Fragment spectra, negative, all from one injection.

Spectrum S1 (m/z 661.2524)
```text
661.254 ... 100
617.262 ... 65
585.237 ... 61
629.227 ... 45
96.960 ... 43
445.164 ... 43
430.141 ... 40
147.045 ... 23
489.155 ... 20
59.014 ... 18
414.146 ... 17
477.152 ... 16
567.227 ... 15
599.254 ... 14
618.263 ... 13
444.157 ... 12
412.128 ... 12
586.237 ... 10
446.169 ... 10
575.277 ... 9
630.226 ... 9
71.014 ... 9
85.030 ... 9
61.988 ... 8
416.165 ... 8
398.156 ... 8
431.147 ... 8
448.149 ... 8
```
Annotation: Precursor loses CH4O to 629.227. Fragments with one fitting formula: 85.030 C4H5O2-, 71.014 C3H3O2-, 59.014 C2H3O2-. No formula scored well. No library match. Collision energy 27.5.

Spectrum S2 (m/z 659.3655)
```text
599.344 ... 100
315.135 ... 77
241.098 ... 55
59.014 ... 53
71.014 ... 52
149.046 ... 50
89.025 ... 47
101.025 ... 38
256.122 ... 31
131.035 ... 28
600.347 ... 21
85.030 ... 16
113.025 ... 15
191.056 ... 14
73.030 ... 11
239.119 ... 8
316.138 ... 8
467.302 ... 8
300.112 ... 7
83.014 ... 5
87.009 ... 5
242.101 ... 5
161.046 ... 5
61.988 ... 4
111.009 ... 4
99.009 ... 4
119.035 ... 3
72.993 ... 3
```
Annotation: Fragments with one fitting formula: 149.046 C5H9O5-, 101.025 C4H5O3-, 89.025 C3H5O3-, 71.014 C3H3O2-, 59.014 C2H3O2-. Commonly read as 89.025 (lactate), though other structures fit. Formula candidates: C34H51N4O9- (score 0.18, explains 96%). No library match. Collision energy 27.5.

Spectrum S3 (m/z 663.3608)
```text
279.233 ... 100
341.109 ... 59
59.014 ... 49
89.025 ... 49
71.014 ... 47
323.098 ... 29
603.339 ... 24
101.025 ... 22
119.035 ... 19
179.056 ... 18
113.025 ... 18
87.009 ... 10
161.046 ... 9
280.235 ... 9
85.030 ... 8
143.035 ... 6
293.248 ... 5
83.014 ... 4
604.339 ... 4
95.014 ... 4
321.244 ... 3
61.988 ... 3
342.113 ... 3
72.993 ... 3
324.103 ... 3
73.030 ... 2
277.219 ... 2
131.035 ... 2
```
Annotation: Peaks explained: 341.109 C12H21O11-, 279.233 C18H31O2-, 59.014 C2H3O2-. [M+CH3COO]- of C30H52O12; a weak lead is CCCCCC=CCC=CCCCCCCCC(=O)OCC1OC(OC2OC(CO)C(O)C(O)C2O)C(O)C(O)C1O or something close to it. Confidence 0.51. Collision energy 27.5.
Possible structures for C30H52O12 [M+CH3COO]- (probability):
CCCCCC=CCC=CCCCCCCCC(=O)OCC1OC(OC2(CO)OC(CO)C(O)C2O)C(O)C(O)C1O: 0.20
CCCCCC=CCC=CCCCCCCCC(=O)OCC1OC(OC2OC(CO)C(O)C(O)C2O)C(O)C(O)C1O: 0.08
CCCCCC=CCC=CCCCCCCCC(=O)OCC1OC(CO)(OC2OC(CO)C(O)C(O)C2O)C(O)C1O: 0.05
CCCCCC=CCC=CCCCCCCCC(=O)OCC1(OC2OC(CO)C(O)C(O)C2O)OC(CO)C(O)C1O: 0.04
none of these: 0.63

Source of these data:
Organism listed for the study: Pithecellobium dulce
Acquired on: Q Exactive
Dataset: Reference metabolome of Pithecellobium dulce, several tissues, redundant spectra removed
